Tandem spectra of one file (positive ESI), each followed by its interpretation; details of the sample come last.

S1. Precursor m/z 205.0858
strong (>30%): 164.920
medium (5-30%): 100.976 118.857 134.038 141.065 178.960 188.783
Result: Best ion formula, uncertain: C12H13O3+. This scan alone may not settle the call. Observed at 197 s.

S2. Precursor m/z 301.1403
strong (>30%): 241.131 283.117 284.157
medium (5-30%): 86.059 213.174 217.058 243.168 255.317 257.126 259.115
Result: Ion formula C16H22NaO4+; adduct and structure open. This ion alone may not settle the call. Some main peaks are unassigned, so the spectrum may be mixed. Observed at 201 s.

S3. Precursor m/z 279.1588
strong (>30%): 149.023 [C8H5O3+]
medium (5-30%): 95.085 [C7H11+] 109.101 [C8H13+]
weak (<5%): 123.117 133.101 135.117 137.132 220.971 261.220 262.180
Result: Tentatively Dibutyl phthalate, CCCCOC(=O)c1ccccc1C(=O)OCCCC or a related isomer (C16H22O4, [M+H]+). Likely class: Benzene and substituted derivatives. Observed at 204 s.
Chance of each structure for C16H22O4 [M+H]+: 0.50 Dibutyl phthalate, CCCCOC(=O)c1ccccc1C(=O)OCCCC | 0.07 Diisobutyl phthalate, CC(C)COC(=O)c1ccccc1C(=O)OCC(C)C | 0.05 MEHP, CCCCC(CC)COC(=O)c1ccccc1C(=O)O | 0.38 none of these

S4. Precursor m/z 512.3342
strong (>30%): 184.073 [C5H15NO4P+]
medium (5-30%): 104.107 [C5H14NO+] 512.335 [precursor]
weak (<5%): 258.110 494.324 [C24H49NO7P+ loss of H2O]
Result: Tentatively the lipid LPC 16:0;O (C24H50NO8P, [M+H]+). Observed at 209 s.

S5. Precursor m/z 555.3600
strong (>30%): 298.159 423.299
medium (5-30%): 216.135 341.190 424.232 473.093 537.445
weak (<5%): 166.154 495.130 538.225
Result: Ranked ion formulas (unconfirmed): C27H52N2NaO8+ (score 0.19, explains 56%); C33H51N2O3S+ (score 0.14, explains 55%). Observed at 213 s.

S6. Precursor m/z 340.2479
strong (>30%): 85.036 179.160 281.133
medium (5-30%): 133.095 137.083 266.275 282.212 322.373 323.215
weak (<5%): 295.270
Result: Best ion formula, uncertain: C19H34NO4+. This scan alone may not settle the call. Some main peaks are unassigned, so the spectrum may be mixed. Observed at 214 s.

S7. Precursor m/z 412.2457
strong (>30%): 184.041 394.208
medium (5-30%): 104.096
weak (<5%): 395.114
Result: Ion formula C18H39NO7P+; adduct and structure open. This scan alone may not settle the call. Observed at 217 s.

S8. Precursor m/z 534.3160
strong (>30%): 104.107 [C5H14NO+] 475.243 [C21H41NaO8P+ loss of C3H9N]
medium (5-30%): 146.982 [C2H5NaO4P+] 351.250 [C19H36NaO4+] 534.315 [precursor]
weak (<5%): 329.269
Result: Tentatively the lipid LPC 16:0;O (C24H50NO8P, [M+Na]+). This scan alone may not settle the call. Observed at 218 s.

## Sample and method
Sample origin: Homo sapiens
Mass spectrometer: LTQ Velos ETD
Material: blood plasma
Method: LC-MS/MS lipidomics positive mode
Clinical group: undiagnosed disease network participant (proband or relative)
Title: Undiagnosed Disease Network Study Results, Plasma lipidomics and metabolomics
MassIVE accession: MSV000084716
